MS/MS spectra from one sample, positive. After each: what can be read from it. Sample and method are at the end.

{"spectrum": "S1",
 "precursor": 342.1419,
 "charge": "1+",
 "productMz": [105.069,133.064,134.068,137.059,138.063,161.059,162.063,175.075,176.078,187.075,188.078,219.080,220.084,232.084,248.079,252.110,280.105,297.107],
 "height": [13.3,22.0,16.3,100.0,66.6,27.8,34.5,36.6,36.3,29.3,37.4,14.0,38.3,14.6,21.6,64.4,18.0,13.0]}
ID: Ion formula C20H21O5+; adduct and structure open. What was isolated is the M+1 isotope of that ion. Elutes at 503 s.

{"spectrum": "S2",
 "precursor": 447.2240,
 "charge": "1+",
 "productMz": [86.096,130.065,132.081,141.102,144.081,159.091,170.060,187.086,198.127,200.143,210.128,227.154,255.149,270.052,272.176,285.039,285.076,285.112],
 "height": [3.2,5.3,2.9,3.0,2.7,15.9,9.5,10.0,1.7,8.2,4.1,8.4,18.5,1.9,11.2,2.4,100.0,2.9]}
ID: Ion formula probably C22H31N4O6+. Confidence 0.70. Elutes at 505 s.
Peaks: 285.076: C16H13O5+ | 272.176: C18H24O2+• | 255.149: C16H19N2O+ | 227.154: C15H19N2+ | 210.128: C15H16N+ | 200.143: C14H18N+ | 187.086: C11H11N2O+ | 170.060: C11H8NO+ | 159.091: C10H11N2+ | 130.065: C9H8N+

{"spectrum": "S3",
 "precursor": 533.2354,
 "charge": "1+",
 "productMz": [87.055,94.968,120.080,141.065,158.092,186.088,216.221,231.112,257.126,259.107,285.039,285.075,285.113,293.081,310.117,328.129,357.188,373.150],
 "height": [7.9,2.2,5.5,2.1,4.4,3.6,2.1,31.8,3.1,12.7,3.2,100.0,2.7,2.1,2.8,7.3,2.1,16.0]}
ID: Fragments with one fitting formula: 120.080 C8H10N+, 87.055 C3H7N2O+. Tentative formulas, best first: C24H33N6O8+ (score 0.14, explains 94%). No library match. Elutes at 505 s.

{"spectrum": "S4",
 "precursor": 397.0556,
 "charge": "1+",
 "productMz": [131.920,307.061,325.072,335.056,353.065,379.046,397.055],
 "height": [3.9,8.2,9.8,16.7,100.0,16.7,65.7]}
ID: Precursor loses CO2 to 353.065. Tentative formulas, best first: C19H23BrClO2+ (score 0.08, explains 61%). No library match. Elutes at 507 s.

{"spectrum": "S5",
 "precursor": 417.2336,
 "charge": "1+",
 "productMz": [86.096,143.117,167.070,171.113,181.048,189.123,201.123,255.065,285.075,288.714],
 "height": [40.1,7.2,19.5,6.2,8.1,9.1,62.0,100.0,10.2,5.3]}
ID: Fragments with one fitting formula: 167.070 C9H11O3+, 143.117 C7H15N2O+, 86.096 C5H12N+. Commonly read as 86.096 (leucine or isoleucine immonium), though other structures fit. No confident formula. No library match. Elutes at 510 s.

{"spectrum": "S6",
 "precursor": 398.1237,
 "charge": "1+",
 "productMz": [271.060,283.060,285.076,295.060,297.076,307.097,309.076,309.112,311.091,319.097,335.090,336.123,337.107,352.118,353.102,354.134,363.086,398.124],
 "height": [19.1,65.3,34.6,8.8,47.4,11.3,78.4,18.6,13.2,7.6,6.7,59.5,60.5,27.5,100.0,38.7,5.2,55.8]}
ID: Ion formula C21H20NO7+; adduct and structure open. Elutes at 513 s.

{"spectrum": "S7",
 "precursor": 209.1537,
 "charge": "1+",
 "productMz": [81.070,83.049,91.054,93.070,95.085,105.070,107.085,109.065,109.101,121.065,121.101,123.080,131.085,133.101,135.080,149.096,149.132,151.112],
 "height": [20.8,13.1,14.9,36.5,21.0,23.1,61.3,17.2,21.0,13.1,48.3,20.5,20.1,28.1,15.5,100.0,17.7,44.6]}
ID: C13H21O2+; most likely C13H20O2 as [M+H]+. No structure assigned. Confidence 0.87. Elutes at 516 s.
Peaks: 151.112: C10H15O+ | 149.132: C11H17+ | 149.096: C10H13O+ | 135.080: C9H11O+ | 133.101: C10H13+ | 131.085: C10H11+ | 123.080: C8H11O+ | 121.101: C9H13+ | 121.065: C8H9O+ | 109.101: C8H13+ | 109.065: C7H9O+ | 107.085: C8H11+ | 105.070: C8H9+ | 95.085: C7H11+ | 93.070: C7H9+ | 91.054: C7H7+ | 83.049: C5H7O+ | 81.070: C6H9+

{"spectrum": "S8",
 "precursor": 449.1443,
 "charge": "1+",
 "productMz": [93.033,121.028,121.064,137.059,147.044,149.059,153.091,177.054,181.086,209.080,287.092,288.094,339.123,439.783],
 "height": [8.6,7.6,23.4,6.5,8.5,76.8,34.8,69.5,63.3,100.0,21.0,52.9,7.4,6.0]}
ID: C22H25O10+; most likely C22H24O10 as [M+H]+. No structure assigned. Confidence 0.72. Elutes at 517 s.
Peaks: 209.080: C11H13O4+ | 181.086: C10H13O3+ | 177.054: C10H9O3+ | 153.091: C9H13O2+ | 149.059: C9H9O2+ | 147.044: C9H7O2+ | 137.059: C8H9O2+ | 121.064: C8H9O+ | 121.028: C7H5O2+ | 93.033: C6H5O+

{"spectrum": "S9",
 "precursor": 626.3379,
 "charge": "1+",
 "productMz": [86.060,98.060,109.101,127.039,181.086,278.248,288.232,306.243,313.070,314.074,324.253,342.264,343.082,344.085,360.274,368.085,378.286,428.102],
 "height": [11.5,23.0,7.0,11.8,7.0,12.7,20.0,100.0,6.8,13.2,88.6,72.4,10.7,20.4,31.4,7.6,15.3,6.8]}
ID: Fragments with one fitting formula: 127.039 C6H7O3+, 109.101 C8H13+, 98.060 C5H8NO+, 86.060 C4H8NO+. No confident formula. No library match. Elutes at 519 s.

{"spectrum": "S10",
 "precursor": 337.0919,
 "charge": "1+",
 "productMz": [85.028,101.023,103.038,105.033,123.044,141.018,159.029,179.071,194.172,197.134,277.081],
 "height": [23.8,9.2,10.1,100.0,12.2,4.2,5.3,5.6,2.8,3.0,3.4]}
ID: Ion formula probably C16H17O8+. Confidence 0.85. Elutes at 524 s.
Peaks: 141.018: C6H5O4+ | 123.044: C7H7O2+ | 105.033: C7H5O+ | 103.038: C4H7O3+ | 101.023: C4H5O3+ | 85.028: C4H5O2+

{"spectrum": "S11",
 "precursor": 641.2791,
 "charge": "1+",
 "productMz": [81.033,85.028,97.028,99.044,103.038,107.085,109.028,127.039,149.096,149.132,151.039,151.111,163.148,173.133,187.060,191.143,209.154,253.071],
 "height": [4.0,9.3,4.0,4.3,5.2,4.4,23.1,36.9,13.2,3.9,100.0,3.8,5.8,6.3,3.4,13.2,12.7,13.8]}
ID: Fragments with one fitting formula: 163.148 C12H19+, 127.039 C6H7O3+, 109.028 C6H5O2+, 103.038 C4H7O3+, 85.028 C4H5O2+. No confident formula. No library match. Elutes at 524 s.

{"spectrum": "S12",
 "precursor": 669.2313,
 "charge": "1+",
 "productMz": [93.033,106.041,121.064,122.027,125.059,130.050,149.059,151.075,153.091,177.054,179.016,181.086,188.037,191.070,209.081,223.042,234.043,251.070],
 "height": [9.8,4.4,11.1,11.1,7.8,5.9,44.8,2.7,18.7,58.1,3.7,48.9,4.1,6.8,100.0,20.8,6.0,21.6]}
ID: Fragments with one fitting formula: 153.091 C9H13O2+, 130.050 C5H8NO3+, 125.059 C7H9O2+, 121.064 C8H9O+, 93.033 C6H5O+. No confident formula. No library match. Elutes at 528 s.

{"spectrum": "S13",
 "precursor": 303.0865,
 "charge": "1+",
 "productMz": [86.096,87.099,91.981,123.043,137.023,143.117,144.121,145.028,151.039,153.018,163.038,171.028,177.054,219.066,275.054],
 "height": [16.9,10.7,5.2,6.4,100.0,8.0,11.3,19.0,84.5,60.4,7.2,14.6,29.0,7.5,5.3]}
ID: Fragments with one fitting formula: 171.028 C7H7O5+, 143.117 C7H15N2O+, 123.043 C7H7O2+, 86.096 C5H12N+. Commonly read as 86.096 (leucine or isoleucine immonium), though other structures fit. No confident formula. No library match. Elutes at 529 s.

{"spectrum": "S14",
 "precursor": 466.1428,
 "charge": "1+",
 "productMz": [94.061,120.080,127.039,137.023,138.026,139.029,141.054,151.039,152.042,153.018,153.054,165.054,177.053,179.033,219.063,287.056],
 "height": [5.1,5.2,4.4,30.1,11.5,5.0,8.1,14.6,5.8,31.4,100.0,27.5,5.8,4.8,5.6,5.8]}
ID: Fragments with one fitting formula: 153.054 C8H9O3+, 141.054 C7H9O3+, 120.080 C8H10N+. No confident formula. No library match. Elutes at 531 s.

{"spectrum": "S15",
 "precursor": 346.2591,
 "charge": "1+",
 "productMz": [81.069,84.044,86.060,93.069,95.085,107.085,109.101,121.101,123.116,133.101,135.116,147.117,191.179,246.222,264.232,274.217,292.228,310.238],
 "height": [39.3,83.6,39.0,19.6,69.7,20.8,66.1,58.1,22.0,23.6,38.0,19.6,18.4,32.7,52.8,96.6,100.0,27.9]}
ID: C18H36NO5+; most likely C18H35NO5 as [M+H]+. No structure assigned. Confidence 0.94. Elutes at 531 s.
Peaks: 274.217: C18H28NO+ | 264.232: C17H30NO+ | 246.222: C17H28N+ | 147.117: C11H15+ | 135.116: C10H15+ | 133.101: C10H13+ | 123.116: C9H15+ | 121.101: C9H13+ | 109.101: C8H13+ | 107.085: C8H11+ | 95.085: C7H11+ | 93.069: C7H9+ | 86.060: C4H8NO+ | 84.044: C4H6NO+ | 81.069: C6H9+

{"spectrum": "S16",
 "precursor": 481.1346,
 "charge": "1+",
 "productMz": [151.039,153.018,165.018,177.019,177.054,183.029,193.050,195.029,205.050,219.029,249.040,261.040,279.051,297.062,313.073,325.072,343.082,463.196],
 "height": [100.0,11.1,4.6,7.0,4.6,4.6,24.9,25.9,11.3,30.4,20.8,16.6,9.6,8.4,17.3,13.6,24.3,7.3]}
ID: Ion formula probably C22H25O12+. This spectrum alone may not be enough to confirm it. Confidence 0.65. Elutes at 531 s.
Peaks: 219.029: C11H7O5+ | 195.029: C9H7O5+ | 183.029: C8H7O5+ | 177.054: C10H9O3+ | 165.018: C8H5O4+ | 153.018: C7H5O4+ | 151.039: C8H7O3+

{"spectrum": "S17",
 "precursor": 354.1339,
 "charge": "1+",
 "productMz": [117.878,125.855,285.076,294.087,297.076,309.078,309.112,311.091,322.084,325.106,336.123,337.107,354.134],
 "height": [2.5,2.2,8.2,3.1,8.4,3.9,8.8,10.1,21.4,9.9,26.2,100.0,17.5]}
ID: Ion formula C20H20NO5+; adduct and structure open. Elutes at 532 s.

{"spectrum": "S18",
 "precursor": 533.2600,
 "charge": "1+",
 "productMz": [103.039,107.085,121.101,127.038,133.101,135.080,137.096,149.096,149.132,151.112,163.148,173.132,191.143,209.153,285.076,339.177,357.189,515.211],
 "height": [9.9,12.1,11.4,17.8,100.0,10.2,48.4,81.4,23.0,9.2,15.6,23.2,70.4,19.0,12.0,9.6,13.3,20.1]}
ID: [M+H]+ of C25H40O12; a weak lead is CC1=CC(=O)CC(C)(C)C1C=CC(C)OC1OC(CO)C(O)C(O)C1OC1OC(CO)C(O)C(O)C1O or something close to it. Confidence 0.50. Elutes at 533 s.
Peaks: 357.189: C18H29O7+ | 209.153: C13H21O2+ | 191.143: C13H19O+ | 173.132: C13H17+ | 163.148: C12H19+ | 151.112: C10H15O+ | 149.132: C11H17+ | 149.096: C10H13O+ | 137.096: C9H13O+ | 135.080: C9H11O+ | 133.101: C10H13+ | 127.038: C6H7O3+ | 121.101: C9H13+ | 107.085: C8H11+ | 103.039: C4H7O3+
Candidates for C25H40O12 [M+H]+, with the chance of each: CC1=CC(=O)CC(C)(C)C1C=CC(C)OC1OC(CO)C(O)C(O)C1OC1OC(CO)C(O)C(O)C1O, p=0.12 | CC1=CC(=O)CC(C)(C)C1C=CC(C)OC1OC(COC2OC(CO)C(O)C(O)C2O)C(O)C(O)C1O, p=0.11 | something else, p=0.77

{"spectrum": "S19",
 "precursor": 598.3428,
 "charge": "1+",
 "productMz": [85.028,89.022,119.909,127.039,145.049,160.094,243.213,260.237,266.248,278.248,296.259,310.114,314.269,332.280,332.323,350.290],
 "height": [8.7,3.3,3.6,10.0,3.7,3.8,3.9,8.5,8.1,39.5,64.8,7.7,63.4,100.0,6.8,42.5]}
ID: C27H52NO13+; most likely C27H51NO13 as [M+H]+. No structure assigned. Elutes at 535 s.

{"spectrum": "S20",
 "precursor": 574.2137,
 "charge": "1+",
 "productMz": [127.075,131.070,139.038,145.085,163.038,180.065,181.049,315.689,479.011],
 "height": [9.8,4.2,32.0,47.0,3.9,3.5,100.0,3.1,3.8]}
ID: Tentative formulas, best first: C25H36NO14+ (score 0.88, explains 84%); C26H40NO9S2+ (score 0.10, explains 84%). Top candidate: [M+NH4]+ of C25H32O14. Assuming C25H36NO14+: peaks explained: 181.049 C9H9O4+, 145.085 C7H13O3+, 139.038 C7H7O3+, 131.070 C6H11O3+, 127.075 C7H11O2+. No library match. Elutes at 540 s.

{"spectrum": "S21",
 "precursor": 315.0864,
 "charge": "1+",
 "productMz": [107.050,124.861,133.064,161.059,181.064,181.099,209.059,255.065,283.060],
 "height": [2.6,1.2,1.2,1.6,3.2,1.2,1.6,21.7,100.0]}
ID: C17H15O6+; most likely C17H14O6 as [M+H]+. No structure assigned. Confidence 0.82. Elutes at 540 s.
Peaks: 283.060: C16H11O5+ | 255.065: C15H11O4+

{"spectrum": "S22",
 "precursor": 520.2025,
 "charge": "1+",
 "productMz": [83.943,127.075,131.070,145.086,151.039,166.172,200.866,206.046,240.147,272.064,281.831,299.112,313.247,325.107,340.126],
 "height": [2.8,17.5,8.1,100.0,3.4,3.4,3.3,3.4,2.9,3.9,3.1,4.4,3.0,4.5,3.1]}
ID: Fragments with one fitting formula: 145.086 C7H13O3+, 131.070 C6H11O3+, 127.075 C7H11O2+. No confident formula. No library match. Elutes at 540 s.

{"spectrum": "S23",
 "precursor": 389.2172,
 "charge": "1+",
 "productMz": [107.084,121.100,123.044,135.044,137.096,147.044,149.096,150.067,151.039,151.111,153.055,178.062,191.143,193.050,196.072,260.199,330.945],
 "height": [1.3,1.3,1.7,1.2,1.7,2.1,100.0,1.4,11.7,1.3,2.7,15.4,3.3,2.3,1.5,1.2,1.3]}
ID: Ion formula probably C19H33O8+. Confidence 0.65. Elutes at 541 s.
Peaks: 178.062: C10H10O3+• | 151.039: C8H7O3+ | 149.096: C10H13O+
Candidates for C19H32O8 [M+H]+, with the chance of each: 9,13-Dihydroxy-4-megastigmen-3-one 9-glucoside, CC(CCC1C(CO)=CC(=O)CC1(C)C)OC1OC(CO)C(O)C(O)C1O, p=0.13 | CC1=C(CCC(C)O)C(C)(C)C(OC2OC(CO)C(O)C(O)C2O)CC1=O, p=0.09 | icariside B5, CC1=CC(=O)CC(C)(C)C1(O)CCC(C)OC1OC(CO)C(O)C(O)C1O, p=0.09 | CC1=C(CCC(C)O)C(C)(C)CC(OC2OC(CO)C(O)C(O)C2O)C1=O, p=0.05 | something else, p=0.64

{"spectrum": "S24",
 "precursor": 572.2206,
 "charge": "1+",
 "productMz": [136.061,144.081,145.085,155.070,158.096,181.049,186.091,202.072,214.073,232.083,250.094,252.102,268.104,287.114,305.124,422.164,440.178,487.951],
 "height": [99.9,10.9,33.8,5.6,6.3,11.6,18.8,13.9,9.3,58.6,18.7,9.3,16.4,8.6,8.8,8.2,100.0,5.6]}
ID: Fragments with one fitting formula: 155.070 C8H11O3+, 145.085 C7H13O3+, 136.061 C5H6N5+. Commonly read as 136.061 (protonated adenine), though other structures fit. No confident formula. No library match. Elutes at 543 s.

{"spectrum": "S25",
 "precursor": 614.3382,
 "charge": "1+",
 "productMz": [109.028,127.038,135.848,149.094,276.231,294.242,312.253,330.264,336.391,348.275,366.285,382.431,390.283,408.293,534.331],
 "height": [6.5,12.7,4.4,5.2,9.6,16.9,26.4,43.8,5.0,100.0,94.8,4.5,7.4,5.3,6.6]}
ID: Fragments with one fitting formula: 127.038 C6H7O3+, 109.028 C6H5O2+. No confident formula. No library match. Elutes at 544 s.

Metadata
Sample origin: Sorghum bicolor
Instrument: Orbitrap Fusion
Sample: method: HSS T3 reversed-phase LC, positive ESI, Orbitrap Fusion; strain: accession PI29; material: root
Data set: Sorghum Root Metabolomics
